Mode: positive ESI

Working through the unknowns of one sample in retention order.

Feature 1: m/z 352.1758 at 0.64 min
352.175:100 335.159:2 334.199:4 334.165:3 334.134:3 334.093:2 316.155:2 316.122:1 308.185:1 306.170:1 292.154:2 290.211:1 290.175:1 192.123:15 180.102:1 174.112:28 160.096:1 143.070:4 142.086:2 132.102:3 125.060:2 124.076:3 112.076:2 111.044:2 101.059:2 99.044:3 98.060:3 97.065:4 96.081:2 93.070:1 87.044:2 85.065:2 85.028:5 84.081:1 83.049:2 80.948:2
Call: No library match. Formula: undetermined. Small ions: 174.112 C8H16NO3+, 143.070 C7H11O3+, 142.086 C7H12NO2+, 132.102 C6H14NO2+, 125.060 C7H9O2+, 124.076 C7H10NO+, 112.076 C6H10NO+, 111.044 C6H7O2+, 101.059 C5H9O2+, 99.044 C5H7O2+, 98.060 C5H8NO+, 97.065 C6H9O+, 96.081 C6H10N+, 87.044 C4H7O2+, 85.065 C5H9O+, 85.028 C4H5O2+, 84.081 C5H10N+, 83.049 C5H7O+.

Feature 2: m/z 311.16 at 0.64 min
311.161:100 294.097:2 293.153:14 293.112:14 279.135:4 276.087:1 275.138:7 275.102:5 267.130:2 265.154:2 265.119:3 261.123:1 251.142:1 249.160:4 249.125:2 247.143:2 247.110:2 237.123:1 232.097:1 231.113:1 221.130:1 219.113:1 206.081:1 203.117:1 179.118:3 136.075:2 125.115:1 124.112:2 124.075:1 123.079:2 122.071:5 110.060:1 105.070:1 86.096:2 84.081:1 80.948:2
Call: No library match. Formula: undetermined. Small ions: 136.075 C8H10NO+, 124.112 C8H14N+, 124.075 C7H10NO+, 122.071 C6H8N3+, 110.060 C6H8NO+, 105.070 C8H9+, 86.096 C5H12N+, 84.081 C5H10N+. Possible markers: 86.096 (leucine or isoleucine immonium).

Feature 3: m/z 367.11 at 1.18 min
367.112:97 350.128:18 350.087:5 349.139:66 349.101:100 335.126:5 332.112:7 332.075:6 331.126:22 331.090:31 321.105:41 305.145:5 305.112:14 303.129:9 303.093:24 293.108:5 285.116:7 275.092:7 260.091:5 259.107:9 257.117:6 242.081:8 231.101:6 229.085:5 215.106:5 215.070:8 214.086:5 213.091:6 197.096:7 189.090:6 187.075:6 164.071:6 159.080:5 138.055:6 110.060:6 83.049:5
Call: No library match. Formula: undetermined. Small ions: 138.055 C7H8NO2+, 110.060 C6H8NO+, 83.049 C5H7O+.

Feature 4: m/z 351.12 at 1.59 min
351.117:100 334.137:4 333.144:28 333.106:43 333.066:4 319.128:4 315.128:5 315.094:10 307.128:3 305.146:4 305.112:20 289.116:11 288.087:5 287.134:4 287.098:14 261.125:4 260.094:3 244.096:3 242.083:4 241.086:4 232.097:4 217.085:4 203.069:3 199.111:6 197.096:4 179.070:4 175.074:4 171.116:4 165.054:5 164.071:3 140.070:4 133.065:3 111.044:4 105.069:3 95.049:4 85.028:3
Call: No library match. Formula: undetermined. Small ions: 171.116 C13H15+, 140.070 C7H10NO2+, 111.044 C6H7O2+, 105.069 C8H9+, 95.049 C6H7O+, 85.028 C4H5O2+.

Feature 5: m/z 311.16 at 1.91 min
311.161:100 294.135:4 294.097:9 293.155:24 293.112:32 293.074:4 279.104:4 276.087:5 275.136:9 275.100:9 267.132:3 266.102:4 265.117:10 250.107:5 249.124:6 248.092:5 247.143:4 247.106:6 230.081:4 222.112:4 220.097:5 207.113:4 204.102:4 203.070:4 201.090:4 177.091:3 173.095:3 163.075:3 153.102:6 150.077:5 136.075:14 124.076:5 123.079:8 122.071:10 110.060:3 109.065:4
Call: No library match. Formula: undetermined. Small ions: 173.095 C12H13O+, 153.102 C8H13N2O+, 150.077 C6H8N5+, 136.075 C8H10NO+, 124.076 C7H10NO+, 122.071 C6H8N3+, 110.060 C6H8NO+, 109.065 C7H9O+. Possible markers: 136.075 (tyrosine immonium).

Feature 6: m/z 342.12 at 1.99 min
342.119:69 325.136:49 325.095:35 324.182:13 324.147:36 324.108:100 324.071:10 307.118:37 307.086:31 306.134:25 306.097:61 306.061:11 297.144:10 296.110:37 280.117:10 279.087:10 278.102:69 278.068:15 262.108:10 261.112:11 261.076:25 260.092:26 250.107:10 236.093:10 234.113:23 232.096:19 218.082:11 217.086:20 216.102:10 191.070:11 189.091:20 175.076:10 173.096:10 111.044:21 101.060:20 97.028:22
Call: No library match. Formula: undetermined. Small ions: 111.044 C6H7O2+, 101.060 C5H9O2+, 97.028 C5H5O2+.

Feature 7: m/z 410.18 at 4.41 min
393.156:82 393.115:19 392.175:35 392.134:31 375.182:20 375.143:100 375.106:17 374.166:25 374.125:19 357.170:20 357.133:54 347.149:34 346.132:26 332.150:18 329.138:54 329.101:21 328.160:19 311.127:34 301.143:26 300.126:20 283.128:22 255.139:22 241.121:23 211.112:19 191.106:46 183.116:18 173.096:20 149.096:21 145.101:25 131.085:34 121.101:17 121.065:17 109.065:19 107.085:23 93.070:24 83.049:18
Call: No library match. Formula: undetermined. Small ions: 149.096 C10H13O+, 131.085 C10H11+, 121.065 C8H9O+, 109.065 C7H9O+, 107.085 C8H11+, 93.070 C7H9+, 83.049 C5H7O+.

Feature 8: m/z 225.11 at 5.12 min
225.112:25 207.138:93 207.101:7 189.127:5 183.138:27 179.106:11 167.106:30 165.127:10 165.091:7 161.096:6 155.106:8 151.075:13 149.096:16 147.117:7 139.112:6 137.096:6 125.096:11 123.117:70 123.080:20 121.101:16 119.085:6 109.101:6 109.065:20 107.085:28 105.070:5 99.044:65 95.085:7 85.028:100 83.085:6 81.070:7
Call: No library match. Formula: undetermined. Small ions: 167.106 C10H15O2+, 165.127 C11H17O+, 165.091 C10H13O2+, 155.106 C9H15O2+, 151.075 C9H11O2+, 149.096 C10H13O+, 147.117 C11H15+, 139.112 C9H15O+, 137.096 C9H13O+, 125.096 C8H13O+, 123.117 C9H15+, 123.080 C8H11O+, 119.085 C9H11+, 109.101 C8H13+, 109.065 C7H9O+, 107.085 C8H11+, 99.044 C5H7O2+, 95.085 C7H11+, 85.028 C4H5O2+, 83.085 C6H11+, 81.070 C6H9+.

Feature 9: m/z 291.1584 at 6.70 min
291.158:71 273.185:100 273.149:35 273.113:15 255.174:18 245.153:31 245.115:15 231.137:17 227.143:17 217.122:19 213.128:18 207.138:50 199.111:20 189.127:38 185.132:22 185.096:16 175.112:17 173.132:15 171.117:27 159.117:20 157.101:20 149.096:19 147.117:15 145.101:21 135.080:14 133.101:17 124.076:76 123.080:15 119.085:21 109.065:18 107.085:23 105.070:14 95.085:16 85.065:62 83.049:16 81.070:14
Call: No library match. Formula: undetermined. Small ions: 173.132 C13H17+, 171.117 C13H15+, 159.117 C12H15+, 149.096 C10H13O+, 147.117 C11H15+, 124.076 C7H10NO+, 123.080 C8H11O+, 119.085 C9H11+, 109.065 C7H9O+, 107.085 C8H11+, 105.070 C8H9+, 95.085 C7H11+, 85.065 C5H9O+, 83.049 C5H7O+, 81.070 C6H9+.

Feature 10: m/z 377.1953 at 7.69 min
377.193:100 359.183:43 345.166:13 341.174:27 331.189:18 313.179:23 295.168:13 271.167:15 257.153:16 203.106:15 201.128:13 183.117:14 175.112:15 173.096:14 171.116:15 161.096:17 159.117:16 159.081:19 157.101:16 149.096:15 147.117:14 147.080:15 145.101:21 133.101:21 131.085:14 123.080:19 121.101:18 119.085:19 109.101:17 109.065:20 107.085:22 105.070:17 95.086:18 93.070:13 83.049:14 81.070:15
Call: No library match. Formula: undetermined. Small ions: 171.116 C13H15+, 159.117 C12H15+, 149.096 C10H13O+, 147.117 C11H15+, 131.085 C10H11+, 123.080 C8H11O+, 119.085 C9H11+, 109.101 C8H13+, 109.065 C7H9O+, 107.085 C8H11+, 105.070 C8H9+, 95.086 C7H11+, 93.070 C7H9+, 83.049 C5H7O+, 81.070 C6H9+.

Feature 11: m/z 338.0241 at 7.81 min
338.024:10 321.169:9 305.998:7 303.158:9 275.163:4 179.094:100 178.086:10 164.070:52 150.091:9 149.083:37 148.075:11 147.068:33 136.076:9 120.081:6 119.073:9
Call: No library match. Formula: undetermined. Small ions: 136.076 C8H10NO+, 120.081 C8H10N+.

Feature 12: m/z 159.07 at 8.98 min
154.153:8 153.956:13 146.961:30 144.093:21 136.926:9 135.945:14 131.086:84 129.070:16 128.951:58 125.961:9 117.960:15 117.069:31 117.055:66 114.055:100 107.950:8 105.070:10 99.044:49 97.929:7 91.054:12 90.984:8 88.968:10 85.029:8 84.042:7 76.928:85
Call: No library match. Formula: undetermined.

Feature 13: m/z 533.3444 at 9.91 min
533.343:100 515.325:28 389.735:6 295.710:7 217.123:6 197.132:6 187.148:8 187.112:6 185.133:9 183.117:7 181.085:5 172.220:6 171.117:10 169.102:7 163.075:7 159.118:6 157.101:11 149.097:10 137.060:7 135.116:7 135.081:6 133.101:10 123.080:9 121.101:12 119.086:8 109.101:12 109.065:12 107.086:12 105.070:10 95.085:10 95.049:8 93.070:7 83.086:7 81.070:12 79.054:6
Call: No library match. Formula: undetermined. Small ions: 171.117 C13H15+, 137.060 C8H9O2+, 123.080 C8H11O+, 109.101 C8H13+, 109.065 C7H9O+, 107.086 C8H11+, 105.070 C8H9+, 95.085 C7H11+, 95.049 C6H7O+, 93.070 C7H9+, 83.086 C6H11+, 81.070 C6H9+, 79.054 C6H7+.

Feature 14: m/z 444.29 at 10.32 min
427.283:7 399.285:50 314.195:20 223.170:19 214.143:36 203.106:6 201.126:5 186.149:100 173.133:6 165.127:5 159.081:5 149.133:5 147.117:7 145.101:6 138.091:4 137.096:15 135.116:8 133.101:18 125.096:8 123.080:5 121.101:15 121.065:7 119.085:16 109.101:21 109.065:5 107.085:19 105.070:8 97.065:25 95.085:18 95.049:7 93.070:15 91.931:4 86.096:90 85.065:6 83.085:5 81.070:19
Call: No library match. Formula: undetermined. Small ions: 173.133 C13H17+, 165.127 C11H17O+, 147.117 C11H15+, 137.096 C9H13O+, 135.116 C10H15+, 125.096 C8H13O+, 121.065 C8H9O+, 119.085 C9H11+, 109.101 C8H13+, 107.085 C8H11+, 105.070 C8H9+, 97.065 C6H9O+, 95.085 C7H11+, 95.049 C6H7O+, 93.070 C7H9+, 86.096 C5H12N+, 85.065 C5H9O+, 81.070 C6H9+. Possible markers: 86.096 (leucine or isoleucine immonium).

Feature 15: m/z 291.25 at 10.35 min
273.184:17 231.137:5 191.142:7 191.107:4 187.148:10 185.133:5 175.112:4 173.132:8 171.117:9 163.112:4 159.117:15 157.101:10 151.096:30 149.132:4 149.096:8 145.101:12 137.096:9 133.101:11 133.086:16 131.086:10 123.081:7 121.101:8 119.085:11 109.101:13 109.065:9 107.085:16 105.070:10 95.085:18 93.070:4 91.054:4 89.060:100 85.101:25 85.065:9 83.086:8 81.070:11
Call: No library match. Formula: undetermined. Small ions: 89.060 C4H9O2+, 85.101 C6H13+, 85.065 C5H9O+, 83.086 C6H11+, 81.070 C6H9+. Possible markers: 89.060 (polyethylene glycol unit).

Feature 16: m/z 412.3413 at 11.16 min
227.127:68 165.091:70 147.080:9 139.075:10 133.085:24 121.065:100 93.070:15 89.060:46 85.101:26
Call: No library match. Formula: undetermined. Small ions: 165.091 C10H13O2+, 121.065 C8H9O+, 93.070 C7H9+, 89.060 C4H9O2+, 85.101 C6H13+. Possible markers: 89.060 (polyethylene glycol unit).
